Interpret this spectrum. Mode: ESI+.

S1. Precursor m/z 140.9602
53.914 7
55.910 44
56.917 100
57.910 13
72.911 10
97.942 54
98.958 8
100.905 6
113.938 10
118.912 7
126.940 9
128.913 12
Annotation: Reads as inorganic or metal-containing ion. Estimated probability 0.65. Observed at 16.0 min.

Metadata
Sample origin: Mus musculus
Acquired on: impact II
Method: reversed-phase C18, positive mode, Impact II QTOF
Material: brown adipose tissue
Dataset: Analysis of dietary 13C6 isotope tracing through untargeted metabolomics - Reversephasepositive part
Keywords: Kidney
